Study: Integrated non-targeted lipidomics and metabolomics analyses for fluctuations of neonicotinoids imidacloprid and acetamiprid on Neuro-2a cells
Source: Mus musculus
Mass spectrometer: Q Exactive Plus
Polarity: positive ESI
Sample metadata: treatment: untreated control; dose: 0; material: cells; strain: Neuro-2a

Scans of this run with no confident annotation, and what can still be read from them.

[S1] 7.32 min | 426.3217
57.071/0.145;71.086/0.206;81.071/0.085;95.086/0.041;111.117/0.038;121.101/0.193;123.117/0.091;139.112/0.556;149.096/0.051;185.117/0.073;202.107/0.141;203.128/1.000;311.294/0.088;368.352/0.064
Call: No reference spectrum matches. Candidate ion formulas, none certain: C24H44NO5+, score 0.80. Under C24H44NO5+: fragment formulas: 203.128 C10H19O4+, 202.107 C9H16NO4+, 185.117 C10H17O3+, 149.096 C10H13O+, 139.112 C9H15O+, 95.086 C7H11+, 81.071 C6H9+, 71.086 C5H11+, 57.071 C4H9+.

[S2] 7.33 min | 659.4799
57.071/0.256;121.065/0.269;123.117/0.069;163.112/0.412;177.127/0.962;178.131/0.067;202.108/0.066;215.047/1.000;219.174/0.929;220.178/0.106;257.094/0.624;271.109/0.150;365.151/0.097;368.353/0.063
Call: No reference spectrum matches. Formula: undetermined. By mass alone: 121.065 C8H9O+.

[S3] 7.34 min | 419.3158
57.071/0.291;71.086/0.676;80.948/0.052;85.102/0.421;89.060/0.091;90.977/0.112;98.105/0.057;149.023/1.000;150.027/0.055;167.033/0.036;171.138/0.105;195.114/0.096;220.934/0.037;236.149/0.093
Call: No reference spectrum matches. Candidate ion formulas, none certain: C26H43O4+, score 0.74. Under C26H43O4+: fragments: 171.138 C10H19O2+, 149.023 C8H5O3+, 85.102 C6H13+, 71.086 C5H11+, 57.071 C4H9+.

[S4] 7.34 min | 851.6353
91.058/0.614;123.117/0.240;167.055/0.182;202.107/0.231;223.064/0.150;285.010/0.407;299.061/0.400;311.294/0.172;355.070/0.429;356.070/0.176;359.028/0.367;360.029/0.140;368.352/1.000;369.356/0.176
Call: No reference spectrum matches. Formula: undetermined.

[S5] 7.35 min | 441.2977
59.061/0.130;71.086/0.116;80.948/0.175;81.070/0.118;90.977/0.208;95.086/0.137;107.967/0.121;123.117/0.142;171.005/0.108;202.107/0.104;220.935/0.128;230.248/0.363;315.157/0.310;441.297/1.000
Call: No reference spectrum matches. Formula: undetermined. By mass alone: 95.086 C7H11+, 81.070 C6H9+.

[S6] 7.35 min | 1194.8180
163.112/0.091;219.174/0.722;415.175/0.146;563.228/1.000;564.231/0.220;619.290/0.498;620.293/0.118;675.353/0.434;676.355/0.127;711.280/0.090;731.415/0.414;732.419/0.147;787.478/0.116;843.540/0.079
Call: Tentative composition C73H112NO12+.

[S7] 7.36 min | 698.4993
71.086/0.066 C5H11+;81.071/0.055 C6H9+;83.086/0.048 C6H11+;85.102/0.056 C6H13+;95.086/0.097 C7H11+;97.102/0.069 C7H13+;109.102/0.071 C8H13+;111.044/0.097 C6H7O2+;119.086/1.000 C9H11+;120.089/0.064;123.117/0.060;129.055/0.100 C6H9O3+;135.081/0.119 C9H11O+;267.268/0.048 C18H35O+
Call: [M+NH4]+ of C42H64O7; a weak lead is CCCCCCCCCCCCCCCCCC(=O)OCC(O)C1OC(c2ccc(C)c(C)c2)OC2COC(c3ccc(C)c(C)c3)OC21 or something close to it. A better scan would help confirm this.
Possible structures for C42H64O7 [M+NH4]+ (probability): CCCCCCCCCCCCCCCCCC(=O)OCC(O)C1OC(c2ccc(C)c(C)c2)OC2COC(c3ccc(C)c(C)c3)OC21: 0.51 | something else: 0.49

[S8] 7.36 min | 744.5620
60.045/0.183 C2H6NO+;81.071/0.094 C6H9+;83.086/0.077 C6H11+;89.060/0.075;95.086/0.106 C7H11+;109.102/0.086 C8H13+;244.227/0.345 C14H30NO2+;306.315/0.504 C21H40N+;307.319/0.083;324.326/0.573 C21H42NO+;325.329/0.094;532.509/0.123 C35H66NO2+;550.520/1.000 C35H68NO3+;551.523/0.275
Call: C41H78NO10+; most likely C41H77NO10 as [M+H]+. No structure assigned.
Possible structures for C41H77NO10 [M+H]+ (probability): CCCCCCCCCCCCC(O)C(=O)NC(COC1OC(C(=O)O)C(O)C(O)C1O)C(O)CCCCCCCCCC1CC1CCCCCC: 0.30 | something else: 0.70

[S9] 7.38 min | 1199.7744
219.174/0.122 C15H23O+ from *Cc1cc(C(C)(C)C)c(O)c(C(C)(C)C)c1;220.177/0.027;564.232/0.017;565.232/0.022;566.237/0.018;621.299/0.009;622.296/0.013;678.365/0.009;734.420/0.012;899.603/0.018;900.608/0.011;921.585/0.124 C56H82NaO9+;922.586/0.059;1199.773/1.000 C73H108NaO12+ (precursor)
Call: Likely Antioxidant 1010, CC(C)(C)c1cc(CCC(=O)OCC(COC(=O)CCc2cc(C(C)(C)C)c(O)c(C(C)(C)C)c2)(COC(=O)CCc2cc(C(C)(C)C)c(O)c(C(C)(C)C)c2)COC(=O)CCc2cc(C(C)(C)C)c(O)c(C(C)(C)C)c2)cc(C(C)(C)C)c1O (C73H108O12, [M+Na]+).
Possible structures for C73H108O12 [M+Na]+ (probability): Antioxidant 1010, CC(C)(C)c1cc(CCC(=O)OCC(COC(=O)CCc2cc(C(C)(C)C)c(O)c(C(C)(C)C)c2)(COC(=O)CCc2cc(C(C)(C)C)c(O)c(C(C)(C)C)c2)COC(=O)CCc2cc(C(C)(C)C)c(O)c(C(C)(C)C)c2)cc(C(C)(C)C)c1O: 0.72 | something else: 0.28

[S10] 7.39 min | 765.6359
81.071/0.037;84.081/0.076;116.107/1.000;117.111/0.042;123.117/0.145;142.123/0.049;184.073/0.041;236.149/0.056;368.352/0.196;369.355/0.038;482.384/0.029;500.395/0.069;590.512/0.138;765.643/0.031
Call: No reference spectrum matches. Formula: undetermined. By mass alone: 116.107 C6H14NO+, 84.081 C5H10N+.

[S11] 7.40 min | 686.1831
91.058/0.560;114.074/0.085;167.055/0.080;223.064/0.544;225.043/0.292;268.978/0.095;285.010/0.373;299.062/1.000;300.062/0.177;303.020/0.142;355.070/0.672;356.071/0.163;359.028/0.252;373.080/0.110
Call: Reads as siloxane background ion.

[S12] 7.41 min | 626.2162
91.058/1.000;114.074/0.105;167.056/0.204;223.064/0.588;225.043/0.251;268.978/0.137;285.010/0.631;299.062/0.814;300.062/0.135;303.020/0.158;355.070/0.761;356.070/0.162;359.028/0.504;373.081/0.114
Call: Reads as siloxane background ion.

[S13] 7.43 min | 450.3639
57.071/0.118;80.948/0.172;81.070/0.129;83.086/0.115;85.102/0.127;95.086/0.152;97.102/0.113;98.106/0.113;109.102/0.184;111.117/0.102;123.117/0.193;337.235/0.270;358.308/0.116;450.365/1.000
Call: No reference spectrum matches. Formula: undetermined. By mass alone: 111.117 C8H15+, 109.102 C8H13+, 97.102 C7H13+, 95.086 C7H11+, 85.102 C6H13+, 83.086 C6H11+, 81.070 C6H9+, 57.071 C4H9+.

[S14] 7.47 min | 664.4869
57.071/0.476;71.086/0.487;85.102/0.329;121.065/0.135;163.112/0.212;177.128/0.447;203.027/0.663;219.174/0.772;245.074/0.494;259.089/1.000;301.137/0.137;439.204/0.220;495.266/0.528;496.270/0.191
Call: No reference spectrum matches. Formula: undetermined. By mass alone: 121.065 C8H9O+, 85.102 C6H13+, 71.086 C5H11+.

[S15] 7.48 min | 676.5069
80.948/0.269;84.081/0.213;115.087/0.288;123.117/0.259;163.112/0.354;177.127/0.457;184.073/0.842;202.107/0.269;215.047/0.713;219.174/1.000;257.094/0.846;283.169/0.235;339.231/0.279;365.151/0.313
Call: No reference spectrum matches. Formula: undetermined. By mass alone: 115.087 C5H11N2O+, 84.081 C5H10N+. Commonly read as 84.081 (lysine or pipecolate immonium), though other structures fit.

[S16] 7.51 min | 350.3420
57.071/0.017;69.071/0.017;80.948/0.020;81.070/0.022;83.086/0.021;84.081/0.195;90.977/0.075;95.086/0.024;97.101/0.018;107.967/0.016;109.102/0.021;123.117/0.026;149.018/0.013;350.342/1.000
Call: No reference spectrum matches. Formula: undetermined. By mass alone: 109.102 C8H13+, 97.101 C7H13+, 95.086 C7H11+, 84.081 C5H10N+, 83.086 C6H11+, 81.070 C6H9+, 69.071 C5H9+, 57.071 C4H9+. Commonly read as 84.081 (lysine or pipecolate immonium), though other structures fit.

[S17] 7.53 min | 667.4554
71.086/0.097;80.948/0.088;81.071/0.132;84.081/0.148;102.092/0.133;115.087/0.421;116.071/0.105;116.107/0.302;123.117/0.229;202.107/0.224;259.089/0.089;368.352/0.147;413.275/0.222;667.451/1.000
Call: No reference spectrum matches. Formula: undetermined. By mass alone: 116.107 C6H14NO+, 116.071 C5H10NO2+, 115.087 C5H11N2O+, 102.092 C5H12NO+, 84.081 C5H10N+, 81.071 C6H9+, 71.086 C5H11+. Commonly read as 84.081 (lysine or pipecolate immonium), though other structures fit.

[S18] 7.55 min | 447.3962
57.071/0.390 C4H9+;71.086/0.582 C5H11+;73.029/0.068;80.948/0.093;82.990/0.111 H4O3P+;85.102/0.477 C6H13+;89.060/0.125;91.058/0.139;95.086/0.065 C7H11+;105.001/0.120;133.086/0.062;149.023/1.000;167.034/0.083;167.055/0.078
Call: C26H56O3P+; most likely C26H55O3P as [M+H]+. No structure assigned. A better scan would help confirm this.
Possible structures for C26H55O3P [M+H]+ (probability): ditridecyl hydrogen phosphite, CCCCCCCCCCCCCOP(O)OCCCCCCCCCCCCC: 0.25 | bis(11-methyldodecyl) hydrogen phosphite, CC(C)CCCCCCCCCCOP(O)OCCCCCCCCCCC(C)C: 0.05 | octyl bis(3,5,5-trimethylhexyl) phosphite, CCCCCCCCOP(OCCC(C)CC(C)(C)C)OCCC(C)CC(C)(C)C: 0.03 | decyl dioctyl phosphite, CCCCCCCCCCOP(OCCCCCCCC)OCCCCCCCC: 0.03 | something else: 0.64

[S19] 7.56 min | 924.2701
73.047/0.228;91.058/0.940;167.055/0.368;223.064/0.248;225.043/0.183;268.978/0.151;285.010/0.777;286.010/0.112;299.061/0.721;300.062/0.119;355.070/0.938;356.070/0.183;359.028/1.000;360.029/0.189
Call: Reads as siloxane background ion.

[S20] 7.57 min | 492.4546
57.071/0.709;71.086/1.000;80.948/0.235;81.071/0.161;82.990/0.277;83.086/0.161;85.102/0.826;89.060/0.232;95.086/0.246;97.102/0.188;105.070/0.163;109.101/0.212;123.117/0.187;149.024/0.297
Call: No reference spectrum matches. Formula: undetermined. By mass alone: 109.101 C8H13+, 105.070 C8H9+, 97.102 C7H13+, 95.086 C7H11+, 89.060 C4H9O2+, 85.102 C6H13+, 83.086 C6H11+, 81.071 C6H9+, 71.086 C5H11+. Commonly read as 89.060 (polyethylene glycol unit), though other structures fit.

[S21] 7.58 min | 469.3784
57.071/0.167 C4H9+;71.086/0.207 C5H11+;80.948/0.161;83.086/0.143 C6H11+;85.102/0.144 C6H13+;89.060/0.244;104.972/0.834 H3NaO3P+;105.070/0.156 C8H9+;123.117/0.142;189.016/0.161;212.237/0.273;287.175/1.000 C13H29NaO3P+;329.172/0.198;469.379/0.573 C26H55NaO3P+ (precursor)
Call: C26H55NaO3P+; most likely C26H55O3P as [M+Na]+. No structure assigned. A better scan would help confirm this.
Possible structures for C26H55O3P [M+Na]+ (probability): ditridecyl hydrogen phosphite, CCCCCCCCCCCCCOP(O)OCCCCCCCCCCCCC: 0.27 | bis(11-methyldodecyl) hydrogen phosphite, CC(C)CCCCCCCCCCOP(O)OCCCCCCCCCCC(C)C: 0.09 | something else: 0.64

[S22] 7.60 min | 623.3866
57.071/0.052 C4H9+;70.066/0.064;115.087/0.306;149.096/0.098 C10H13O+;307.109/0.082 C16H20O4P+;343.073/0.052 C18H16O5P+;363.172/0.172 C20H28O4P+;399.136/0.340 C22H24O5P+;400.139/0.055;455.198/1.000 C26H32O5P+;456.201/0.190;511.261/0.303 C30H40O5P+;512.264/0.076;567.323/0.038
Call: Tentative composition C38H56O5P+.

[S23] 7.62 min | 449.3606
57.071/0.409 C4H9+;69.034/0.182 C4H5O+;71.086/0.581 C5H11+;80.948/0.238;81.070/0.185 C6H9+;83.086/0.156 C6H11+;85.102/0.461 C6H13+;86.105/0.149;95.086/0.276 C7H11+;97.102/0.158 C7H13+;109.102/0.184 C8H13+;123.117/0.198;149.024/0.307;449.360/1.000 C26H50NaO4+ (precursor)
Call: Tentative composition C26H50NaO4+.
Possible structures for C26H50O4 [M+Na]+ (probability): Dioctyl sebacate, CCCCCCCCOC(=O)CCCCCCCCC(=O)OCCCCCCCC: 0.13 | bis (2ethylhexyl) sebacate, CCCCC(CC)COC(=O)CCCCCCCCC(=O)OCC(CC)CCCC: 0.09 | bis(6-methylheptyl) decanedioate, CC(C)CCCCCOC(=O)CCCCCCCCC(=O)OCCCCCC(C)C: 0.07 | bis(2-methylpropyl) octadecanedioate, CC(C)COC(=O)CCCCCCCCCCCCCCCCC(=O)OCC(C)C: 0.03 | something else: 0.68

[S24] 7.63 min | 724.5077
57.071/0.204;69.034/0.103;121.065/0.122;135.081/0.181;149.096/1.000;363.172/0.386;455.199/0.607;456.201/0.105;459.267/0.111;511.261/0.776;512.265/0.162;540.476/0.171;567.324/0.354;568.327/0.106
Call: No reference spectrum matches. Formula: undetermined. By mass alone: 149.096 C10H13O+, 135.081 C9H11O+, 121.065 C8H9O+, 69.034 C4H5O+.

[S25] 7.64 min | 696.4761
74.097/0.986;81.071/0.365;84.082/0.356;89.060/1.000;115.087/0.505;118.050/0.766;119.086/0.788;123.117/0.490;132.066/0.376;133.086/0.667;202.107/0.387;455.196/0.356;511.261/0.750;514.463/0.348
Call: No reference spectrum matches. Formula: undetermined. By mass alone: 133.086 C6H13O3+, 132.066 C5H10NO3+, 119.086 C9H11+, 118.050 C4H8NO3+, 115.087 C5H11N2O+, 89.060 C4H9O2+, 84.082 C5H10N+, 81.071 C6H9+, 74.097 C4H12N+. Commonly read as 133.086 (polyethylene glycol unit), 89.060 (polyethylene glycol unit), 84.082 (lysine or pipecolate immonium), though other structures fit.

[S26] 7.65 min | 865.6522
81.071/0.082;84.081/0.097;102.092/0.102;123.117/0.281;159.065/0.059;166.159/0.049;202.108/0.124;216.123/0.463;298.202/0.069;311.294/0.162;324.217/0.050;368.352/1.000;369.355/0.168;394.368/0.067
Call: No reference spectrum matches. Formula: undetermined. By mass alone: 102.092 C5H12NO+, 84.081 C5H10N+, 81.071 C6H9+.

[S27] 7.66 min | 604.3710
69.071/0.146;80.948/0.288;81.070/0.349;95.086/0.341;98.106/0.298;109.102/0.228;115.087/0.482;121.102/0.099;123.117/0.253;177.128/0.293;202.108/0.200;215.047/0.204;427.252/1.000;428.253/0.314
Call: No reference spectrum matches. Formula: undetermined. By mass alone: 115.087 C5H11N2O+, 109.102 C8H13+, 95.086 C7H11+, 81.070 C6H9+.

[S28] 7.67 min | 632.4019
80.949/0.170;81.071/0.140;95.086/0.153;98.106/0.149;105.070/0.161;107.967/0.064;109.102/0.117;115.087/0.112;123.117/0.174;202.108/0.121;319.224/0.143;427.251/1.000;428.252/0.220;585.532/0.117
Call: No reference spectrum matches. Formula: undetermined. By mass alone: 115.087 C5H11N2O+, 109.102 C8H13+, 105.070 C8H9+, 95.086 C7H11+, 81.071 C6H9+.

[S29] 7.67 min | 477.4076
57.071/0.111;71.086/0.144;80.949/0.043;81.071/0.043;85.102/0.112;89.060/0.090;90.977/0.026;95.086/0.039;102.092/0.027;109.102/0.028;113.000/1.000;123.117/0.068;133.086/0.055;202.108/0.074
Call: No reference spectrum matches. Formula: undetermined. By mass alone: 133.086 C6H13O3+, 89.060 C4H9O2+, 85.102 C6H13+, 71.086 C5H11+.
